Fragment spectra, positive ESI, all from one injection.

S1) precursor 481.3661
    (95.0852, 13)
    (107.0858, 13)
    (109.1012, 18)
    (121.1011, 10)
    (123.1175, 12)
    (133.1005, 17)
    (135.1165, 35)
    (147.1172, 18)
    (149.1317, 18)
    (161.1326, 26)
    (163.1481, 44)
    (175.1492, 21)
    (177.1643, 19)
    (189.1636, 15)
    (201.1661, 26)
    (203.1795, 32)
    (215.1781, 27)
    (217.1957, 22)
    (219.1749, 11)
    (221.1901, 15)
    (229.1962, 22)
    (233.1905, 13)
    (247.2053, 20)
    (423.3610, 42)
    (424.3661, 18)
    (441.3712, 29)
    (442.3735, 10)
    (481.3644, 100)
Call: C30H50NaO3+; most likely C30H50O3 as [M+Na]+. No structure assigned. (p = 0.87). Eluted at 453 s.

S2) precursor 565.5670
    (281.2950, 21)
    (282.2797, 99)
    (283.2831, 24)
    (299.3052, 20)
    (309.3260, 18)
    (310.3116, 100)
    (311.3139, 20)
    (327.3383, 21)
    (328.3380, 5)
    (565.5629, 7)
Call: Composition C36H73N2O2+; not identified further. Eluted at 610 s.

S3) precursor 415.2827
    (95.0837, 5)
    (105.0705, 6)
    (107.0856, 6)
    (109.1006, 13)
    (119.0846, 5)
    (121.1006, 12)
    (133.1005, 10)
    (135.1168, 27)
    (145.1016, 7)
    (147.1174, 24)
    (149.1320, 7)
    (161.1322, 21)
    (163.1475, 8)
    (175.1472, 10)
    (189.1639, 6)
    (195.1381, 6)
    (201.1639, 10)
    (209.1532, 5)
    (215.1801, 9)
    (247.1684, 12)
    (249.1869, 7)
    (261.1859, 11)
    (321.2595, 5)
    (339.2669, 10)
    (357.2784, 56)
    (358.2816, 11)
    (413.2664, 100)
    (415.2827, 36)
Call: Composition C24H40NaO4+; not identified further. Class: Steroids and steroid derivatives. (p = 1.00). Eluted at 358 s.

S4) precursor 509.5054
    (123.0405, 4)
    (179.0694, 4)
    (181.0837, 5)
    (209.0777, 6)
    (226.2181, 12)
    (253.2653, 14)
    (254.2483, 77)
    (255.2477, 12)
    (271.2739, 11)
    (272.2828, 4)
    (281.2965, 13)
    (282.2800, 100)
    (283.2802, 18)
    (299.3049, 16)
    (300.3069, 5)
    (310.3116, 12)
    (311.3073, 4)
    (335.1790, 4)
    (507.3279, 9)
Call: Composition C32H65N2O2+; not identified further. This scan alone may not settle the call. Eluted at 651 s.

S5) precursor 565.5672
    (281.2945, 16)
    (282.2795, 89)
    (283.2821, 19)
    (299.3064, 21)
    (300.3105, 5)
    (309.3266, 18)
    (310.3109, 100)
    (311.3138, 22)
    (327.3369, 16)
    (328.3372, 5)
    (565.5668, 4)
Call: [M+H]+ of C36H72N2O2; probably N-[2-(hexadecanoylamino)ethyl]octadecanamide, CCCCCCCCCCCCCCCCCC(=O)NCCNC(=O)CCCCCCCCCCCCCCC or a near isomer. Class: Fatty Acyls. (p = 0.73). Eluted at 615 s.
Chance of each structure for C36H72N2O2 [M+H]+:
- N-[2-(hexadecanoylamino)ethyl]octadecanamide, CCCCCCCCCCCCCCCCCC(=O)NCCNC(=O)CCCCCCCCCCCCCCC 73%
- none of these 27%

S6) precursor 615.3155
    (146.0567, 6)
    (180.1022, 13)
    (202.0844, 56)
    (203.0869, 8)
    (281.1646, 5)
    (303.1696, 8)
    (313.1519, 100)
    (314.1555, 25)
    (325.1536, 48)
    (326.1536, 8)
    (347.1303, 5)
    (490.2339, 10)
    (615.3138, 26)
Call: Likely Urobilinogen, CCC1=C(C)C(Cc2[nH]c(Cc3[nH]c(CC4NC(=O)C(C)=C4CC)c(C)c3CCC(=O)O)c(CCC(=O)O)c2C)NC1=O (C33H44N4O6, [M+Na]+). Class: Tetrapyrroles and derivatives. (p = 0.71). Eluted at 344 s.
Chance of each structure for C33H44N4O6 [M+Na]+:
- Urobilinogen, CCC1=C(C)C(Cc2[nH]c(Cc3[nH]c(CC4NC(=O)C(C)=C4CC)c(C)c3CCC(=O)O)c(CCC(=O)O)c2C)NC1=O 71%
- CCC1=C(C)C(Cc2[nH]c(Cc3[nH]c(CC4NC(=O)C(CC)=C4C)c(C)c3CCC(=O)O)c(CCC(=O)O)c2C)NC1=O 8%
- none of these 21%

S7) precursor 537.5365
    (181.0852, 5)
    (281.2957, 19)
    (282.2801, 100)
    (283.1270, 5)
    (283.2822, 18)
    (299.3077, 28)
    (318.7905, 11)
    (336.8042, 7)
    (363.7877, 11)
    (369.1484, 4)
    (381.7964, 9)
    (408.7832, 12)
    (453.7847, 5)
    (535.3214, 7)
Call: Composition C34H69N2O2+; not identified further. Eluted at 621 s.

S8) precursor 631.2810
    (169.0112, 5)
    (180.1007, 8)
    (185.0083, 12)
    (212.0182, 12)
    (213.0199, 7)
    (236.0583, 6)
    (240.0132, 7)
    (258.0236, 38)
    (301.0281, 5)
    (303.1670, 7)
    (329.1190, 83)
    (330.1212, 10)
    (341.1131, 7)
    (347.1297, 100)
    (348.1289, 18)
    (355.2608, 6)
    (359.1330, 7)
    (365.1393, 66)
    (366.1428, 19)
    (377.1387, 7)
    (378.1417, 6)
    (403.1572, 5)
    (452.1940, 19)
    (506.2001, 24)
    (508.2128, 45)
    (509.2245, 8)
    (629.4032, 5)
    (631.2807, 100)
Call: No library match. Candidate ion formulas, none certain: C27H43N4O13+ (score 0.26, explains 97%). Eluted at 344 s.

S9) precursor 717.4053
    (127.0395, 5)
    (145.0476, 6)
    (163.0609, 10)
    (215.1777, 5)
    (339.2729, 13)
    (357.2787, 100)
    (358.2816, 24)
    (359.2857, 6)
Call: Tentative composition C36H61O14+. Another ion of the same compound would help confirm this. (p = 0.71). Eluted at 325 s.

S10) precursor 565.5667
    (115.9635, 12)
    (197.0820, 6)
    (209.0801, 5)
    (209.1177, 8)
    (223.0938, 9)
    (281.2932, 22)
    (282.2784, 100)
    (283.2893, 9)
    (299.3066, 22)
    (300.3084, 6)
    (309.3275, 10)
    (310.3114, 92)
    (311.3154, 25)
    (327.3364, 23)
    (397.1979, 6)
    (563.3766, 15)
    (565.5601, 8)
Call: Composition C36H73N2O2+; not identified further. This scan alone may not settle the call. Eluted at 653 s.

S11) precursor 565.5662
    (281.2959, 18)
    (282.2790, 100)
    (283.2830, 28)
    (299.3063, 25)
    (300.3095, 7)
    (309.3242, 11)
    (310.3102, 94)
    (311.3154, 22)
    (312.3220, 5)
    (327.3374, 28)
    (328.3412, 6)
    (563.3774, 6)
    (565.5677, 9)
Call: [M+H]+ of C36H72N2O2; probably N-[2-(hexadecanoylamino)ethyl]octadecanamide, CCCCCCCCCCCCCCCCCC(=O)NCCNC(=O)CCCCCCCCCCCCCCC or a near isomer. Class: Fatty Acyls. (p = 0.73). Eluted at 609 s.
Chance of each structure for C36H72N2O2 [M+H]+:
- N-[2-(hexadecanoylamino)ethyl]octadecanamide, CCCCCCCCCCCCCCCCCC(=O)NCCNC(=O)CCCCCCCCCCCCCCC 73%
- none of these 27%

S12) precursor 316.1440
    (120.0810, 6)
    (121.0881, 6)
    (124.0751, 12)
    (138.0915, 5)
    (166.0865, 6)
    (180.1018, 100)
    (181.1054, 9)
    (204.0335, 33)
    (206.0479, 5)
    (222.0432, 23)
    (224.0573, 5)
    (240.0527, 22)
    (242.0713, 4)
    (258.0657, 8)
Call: Likely calcium adduct ion: CaC13H26NO5+. (p = 0.51). Eluted at 344 s.

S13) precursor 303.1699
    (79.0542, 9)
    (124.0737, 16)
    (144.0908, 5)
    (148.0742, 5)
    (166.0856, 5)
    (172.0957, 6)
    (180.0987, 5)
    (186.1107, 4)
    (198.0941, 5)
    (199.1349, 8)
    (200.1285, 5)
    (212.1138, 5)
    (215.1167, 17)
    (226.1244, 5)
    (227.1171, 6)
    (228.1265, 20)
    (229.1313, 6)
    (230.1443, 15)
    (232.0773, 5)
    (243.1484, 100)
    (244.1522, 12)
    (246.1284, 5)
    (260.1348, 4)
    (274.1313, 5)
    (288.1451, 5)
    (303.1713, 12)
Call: [M+H]+ of C17H22N2O3; a weak lead is CCC1=C(C)C(=O)NC1=Cc1[nH]c(C)c(CCC(=O)O)c1C or something close to it. Class: Tetrapyrroles and derivatives. (p = 0.51). Eluted at 311 s.
Chance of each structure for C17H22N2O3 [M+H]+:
- CCC1=C(C)C(=O)NC1=Cc1[nH]c(C)c(CCC(=O)O)c1C 20%
- CCC1=C(CC)C(=Cc2[nH]cc(CCC(=O)O)c2C)NC1=O 4%
- CCC1=C(C)C(=O)NC1=Cc1cc(C)c(CCCC(=O)O)[nH]1 3%
- none of these 73%

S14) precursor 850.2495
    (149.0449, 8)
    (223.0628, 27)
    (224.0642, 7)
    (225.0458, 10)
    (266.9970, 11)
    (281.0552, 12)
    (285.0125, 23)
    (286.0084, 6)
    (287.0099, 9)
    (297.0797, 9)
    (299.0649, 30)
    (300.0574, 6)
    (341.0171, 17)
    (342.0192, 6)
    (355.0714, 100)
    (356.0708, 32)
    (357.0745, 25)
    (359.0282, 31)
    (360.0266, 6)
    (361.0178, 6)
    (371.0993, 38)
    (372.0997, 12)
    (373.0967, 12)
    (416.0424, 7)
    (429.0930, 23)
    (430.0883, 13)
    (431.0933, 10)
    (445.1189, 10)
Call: Reads as siloxane background ion. (p = 0.95). Eluted at 636 s.

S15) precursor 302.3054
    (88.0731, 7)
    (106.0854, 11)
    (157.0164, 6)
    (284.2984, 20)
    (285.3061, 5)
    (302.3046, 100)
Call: C18H40NO2+; most likely C18H39NO2 as [M+H]+. No structure assigned. Eluted at 369 s.

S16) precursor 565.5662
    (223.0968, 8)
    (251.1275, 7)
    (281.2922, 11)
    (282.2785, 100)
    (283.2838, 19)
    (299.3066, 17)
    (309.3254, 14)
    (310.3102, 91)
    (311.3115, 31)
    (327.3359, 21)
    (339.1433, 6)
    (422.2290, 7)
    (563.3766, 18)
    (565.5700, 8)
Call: [M+H]+ of C36H72N2O2; probably N-[2-(hexadecanoylamino)ethyl]octadecanamide, CCCCCCCCCCCCCCCCCC(=O)NCCNC(=O)CCCCCCCCCCCCCCC or a near isomer. Class: Fatty Acyls. (p = 0.73). Eluted at 607 s.
Chance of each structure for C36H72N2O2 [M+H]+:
- N-[2-(hexadecanoylamino)ethyl]octadecanamide, CCCCCCCCCCCCCCCCCC(=O)NCCNC(=O)CCCCCCCCCCCCCCC 73%
- none of these 27%

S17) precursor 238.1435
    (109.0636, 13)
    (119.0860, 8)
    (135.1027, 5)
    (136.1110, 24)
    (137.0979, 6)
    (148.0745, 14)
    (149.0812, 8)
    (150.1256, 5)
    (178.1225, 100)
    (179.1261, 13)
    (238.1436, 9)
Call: C13H20NO3+; most likely C13H19NO3 as [M+H]+. No structure assigned. This scan alone may not settle the call. (p = 0.83). Eluted at 319 s.

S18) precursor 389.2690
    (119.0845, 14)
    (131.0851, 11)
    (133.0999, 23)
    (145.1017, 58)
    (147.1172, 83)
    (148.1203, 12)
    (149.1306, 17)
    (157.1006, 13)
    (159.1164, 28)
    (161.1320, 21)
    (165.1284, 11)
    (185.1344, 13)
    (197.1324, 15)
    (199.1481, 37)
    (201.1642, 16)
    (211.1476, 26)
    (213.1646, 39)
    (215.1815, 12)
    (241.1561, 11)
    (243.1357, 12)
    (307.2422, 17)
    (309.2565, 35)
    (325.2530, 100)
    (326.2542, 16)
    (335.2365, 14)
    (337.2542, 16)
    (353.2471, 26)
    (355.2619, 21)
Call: [M+H]+ of C24H36O4; best candidate, uncertain: 3,12-Diketocholanic acid, CC(CCC(=O)O)C1CCC2C3CCC4CC(=O)CCC4(C)C3CC(=O)C12C. Class: Steroids and steroid derivatives. (p = 0.68). Eluted at 365 s.
Chance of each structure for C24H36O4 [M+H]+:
- 3,12-Diketocholanic acid, CC(CCC(=O)O)C1CCC2C3CCC4CC(=O)CCC4(C)C3CC(=O)C12C 68%
- 7,12-Dioxo-5beta-cholan-24-oic acid, CC(CCC(=O)O)C1CCC2C3C(=O)CC4CCCCC4(C)C3CC(=O)C12C 3%
- none of these 29%

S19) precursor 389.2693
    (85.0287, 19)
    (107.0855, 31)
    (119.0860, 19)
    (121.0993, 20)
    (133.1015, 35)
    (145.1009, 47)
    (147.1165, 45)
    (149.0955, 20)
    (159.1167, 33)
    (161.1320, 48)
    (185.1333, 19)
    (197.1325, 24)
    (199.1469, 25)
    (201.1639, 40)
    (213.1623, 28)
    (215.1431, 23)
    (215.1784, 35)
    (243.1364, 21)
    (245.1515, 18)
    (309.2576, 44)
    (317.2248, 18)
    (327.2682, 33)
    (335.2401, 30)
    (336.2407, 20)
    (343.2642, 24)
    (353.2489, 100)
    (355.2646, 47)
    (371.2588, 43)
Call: Composition C24H37O4+; not identified further. Class: Steroids and steroid derivatives. (p = 1.00). Eluted at 350 s.

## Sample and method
Source: Acinonyx jubatus
Acquired on: maXis
Sample metadata: method: C18 positive ESI maXis; health: healthy; material: feces; treatment: original diet (Special Beef)
Data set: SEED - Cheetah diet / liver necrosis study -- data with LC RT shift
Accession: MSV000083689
